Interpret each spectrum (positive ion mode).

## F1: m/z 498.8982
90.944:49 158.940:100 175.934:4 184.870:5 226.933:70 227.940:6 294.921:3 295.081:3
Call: Likely inorganic or metal-containing ion. Estimated probability 0.80. tR 10.0 min.

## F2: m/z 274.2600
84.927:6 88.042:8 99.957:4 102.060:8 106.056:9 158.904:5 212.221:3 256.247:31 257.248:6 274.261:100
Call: Precursor loses H2O to 256.247. tR 3.5 min.

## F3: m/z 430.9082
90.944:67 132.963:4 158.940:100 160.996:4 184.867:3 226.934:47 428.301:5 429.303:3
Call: Likely inorganic or metal-containing ion. Estimated probability 0.80. tR 10.0 min.

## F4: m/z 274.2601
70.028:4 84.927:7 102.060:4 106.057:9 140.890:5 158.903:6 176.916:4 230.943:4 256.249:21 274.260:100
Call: Precursor loses H2O to 256.249. tR 3.5 min.

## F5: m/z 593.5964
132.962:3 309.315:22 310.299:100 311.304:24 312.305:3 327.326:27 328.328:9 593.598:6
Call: Ranked ion formulas (unconfirmed): C38H77N2O2+ (61% of fragment height). tR 9.2 min.

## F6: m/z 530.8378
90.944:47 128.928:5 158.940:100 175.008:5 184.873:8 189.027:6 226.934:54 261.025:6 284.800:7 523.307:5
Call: Likely inorganic or metal-containing ion. Estimated probability 0.80. tR 9.8 min.

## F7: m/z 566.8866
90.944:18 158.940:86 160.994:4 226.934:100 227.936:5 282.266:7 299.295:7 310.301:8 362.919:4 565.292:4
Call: Likely inorganic or metal-containing ion. Estimated probability 0.80. tR 10.0 min.

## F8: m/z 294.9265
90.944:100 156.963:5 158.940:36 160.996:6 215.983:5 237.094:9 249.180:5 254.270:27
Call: Likely inorganic or metal-containing ion. Estimated probability 0.80. tR 9.8 min.

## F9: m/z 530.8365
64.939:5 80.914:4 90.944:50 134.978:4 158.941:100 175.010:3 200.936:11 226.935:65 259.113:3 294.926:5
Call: Likely inorganic or metal-containing ion. Estimated probability 0.80. tR 10.0 min.

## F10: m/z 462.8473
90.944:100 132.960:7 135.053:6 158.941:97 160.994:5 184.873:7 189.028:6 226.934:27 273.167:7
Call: Likely inorganic or metal-containing ion. Estimated probability 0.80. tR 9.9 min.

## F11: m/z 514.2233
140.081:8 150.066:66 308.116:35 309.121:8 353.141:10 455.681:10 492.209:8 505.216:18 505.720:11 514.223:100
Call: Ranked ion formulas (unconfirmed): C31H32NO6+ (59% of fragment height). tR 3.0 min.

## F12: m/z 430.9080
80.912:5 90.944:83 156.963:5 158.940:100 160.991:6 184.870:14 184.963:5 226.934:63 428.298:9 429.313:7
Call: Likely inorganic or metal-containing ion. Estimated probability 0.80. tR 9.7 min.

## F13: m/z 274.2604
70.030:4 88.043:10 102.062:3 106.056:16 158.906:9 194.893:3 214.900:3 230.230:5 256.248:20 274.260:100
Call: Precursor loses H2O to 256.248. tR 3.6 min.

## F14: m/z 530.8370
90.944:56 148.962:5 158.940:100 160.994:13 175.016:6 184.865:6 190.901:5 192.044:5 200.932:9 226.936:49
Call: Likely inorganic or metal-containing ion. Estimated probability 0.80. tR 9.7 min.

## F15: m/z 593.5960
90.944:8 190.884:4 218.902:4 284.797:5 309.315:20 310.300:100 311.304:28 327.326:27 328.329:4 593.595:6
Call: Ranked ion formulas (unconfirmed): C38H77N2O2+ (50% of fragment height). tR 9.3 min.

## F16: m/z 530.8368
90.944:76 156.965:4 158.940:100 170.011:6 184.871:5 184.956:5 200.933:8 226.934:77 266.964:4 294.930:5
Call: Likely inorganic or metal-containing ion. Estimated probability 0.80. tR 9.9 min.

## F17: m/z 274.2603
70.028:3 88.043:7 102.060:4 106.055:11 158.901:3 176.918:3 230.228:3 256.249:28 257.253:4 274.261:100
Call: Precursor loses H2O to 256.249. tR 3.6 min.

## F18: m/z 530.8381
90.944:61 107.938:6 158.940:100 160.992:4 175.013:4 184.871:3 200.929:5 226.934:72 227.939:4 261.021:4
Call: Likely inorganic or metal-containing ion. Estimated probability 0.80. tR 9.9 min.

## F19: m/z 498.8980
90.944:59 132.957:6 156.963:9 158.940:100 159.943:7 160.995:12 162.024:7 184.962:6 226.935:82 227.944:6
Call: Likely inorganic or metal-containing ion. Estimated probability 0.80. tR 9.9 min.

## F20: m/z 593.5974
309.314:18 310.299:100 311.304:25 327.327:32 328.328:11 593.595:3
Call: Ranked ion formulas (unconfirmed): C38H77N2O2+ (54% of fragment height). The first would be C38H76N2O2 as [M+H]+. Under C38H77N2O2+: fragment formulas: 327.327 C21H43O2+, 309.314 C21H41O+. tR 9.3 min.

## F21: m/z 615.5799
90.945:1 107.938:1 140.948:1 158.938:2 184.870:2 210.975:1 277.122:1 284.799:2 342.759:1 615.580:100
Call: Likely inorganic or metal-containing ion. A better scan would help confirm this. Estimated probability 0.77. tR 9.3 min.

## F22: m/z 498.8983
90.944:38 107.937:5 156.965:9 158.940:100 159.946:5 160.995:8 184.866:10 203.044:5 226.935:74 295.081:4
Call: Likely inorganic or metal-containing ion. Estimated probability 0.80. tR 9.9 min.

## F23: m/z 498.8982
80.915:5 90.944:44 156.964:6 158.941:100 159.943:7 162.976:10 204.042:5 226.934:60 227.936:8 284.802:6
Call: Likely inorganic or metal-containing ion. Estimated probability 0.80. tR 9.8 min.

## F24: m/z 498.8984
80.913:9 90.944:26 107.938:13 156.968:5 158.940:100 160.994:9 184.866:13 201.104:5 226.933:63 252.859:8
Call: Likely inorganic or metal-containing ion. Estimated probability 0.80. tR 9.8 min.

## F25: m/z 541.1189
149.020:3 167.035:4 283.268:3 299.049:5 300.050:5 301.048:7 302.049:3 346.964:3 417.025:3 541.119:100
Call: Ranked ion formulas (unconfirmed): C17H26N4O14P+ (74% of fragment height). tR 9.4 min.

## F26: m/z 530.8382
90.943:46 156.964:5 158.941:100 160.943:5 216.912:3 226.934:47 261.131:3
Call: Likely inorganic or metal-containing ion. Estimated probability 0.80. tR 10.0 min.

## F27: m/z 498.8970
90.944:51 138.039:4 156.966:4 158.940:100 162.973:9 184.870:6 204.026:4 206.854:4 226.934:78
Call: Likely inorganic or metal-containing ion. Estimated probability 0.80. tR 9.9 min.

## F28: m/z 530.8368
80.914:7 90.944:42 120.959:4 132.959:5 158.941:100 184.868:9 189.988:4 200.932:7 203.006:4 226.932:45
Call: Likely inorganic or metal-containing ion. Estimated probability 0.80. tR 9.8 min.

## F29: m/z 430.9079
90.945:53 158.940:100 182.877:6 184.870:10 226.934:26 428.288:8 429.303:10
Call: Likely inorganic or metal-containing ion. Estimated probability 0.80. tR 9.6 min.

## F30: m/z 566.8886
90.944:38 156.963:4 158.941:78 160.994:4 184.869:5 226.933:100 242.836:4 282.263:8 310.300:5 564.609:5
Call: Likely inorganic or metal-containing ion. Estimated probability 0.80. tR 9.9 min.

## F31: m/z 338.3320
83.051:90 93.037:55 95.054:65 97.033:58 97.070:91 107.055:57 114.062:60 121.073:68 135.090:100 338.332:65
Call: No confident match or formula. tR 8.0 min.

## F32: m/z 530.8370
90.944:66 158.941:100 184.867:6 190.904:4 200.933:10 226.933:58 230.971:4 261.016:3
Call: Likely inorganic or metal-containing ion. Estimated probability 0.80. tR 10.0 min.

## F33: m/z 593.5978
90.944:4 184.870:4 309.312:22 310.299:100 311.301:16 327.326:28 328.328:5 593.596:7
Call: Ranked ion formulas (unconfirmed): C38H77N2O2+ (54% of fragment height). The first would be C38H76N2O2 as [M+H]+. Under C38H77N2O2+: fragment formulas: 327.326 C21H43O2+, 309.312 C21H41O+. tR 9.2 min.

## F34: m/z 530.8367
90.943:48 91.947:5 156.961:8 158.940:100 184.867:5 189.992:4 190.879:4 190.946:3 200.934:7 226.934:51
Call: Likely inorganic or metal-containing ion. Estimated probability 0.80. tR 9.8 min.

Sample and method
Organism or sample type: Cyanobacteria
Acquired on: maXis
Sample: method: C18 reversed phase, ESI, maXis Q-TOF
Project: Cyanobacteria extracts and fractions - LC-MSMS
Tags: Cyanobacteria
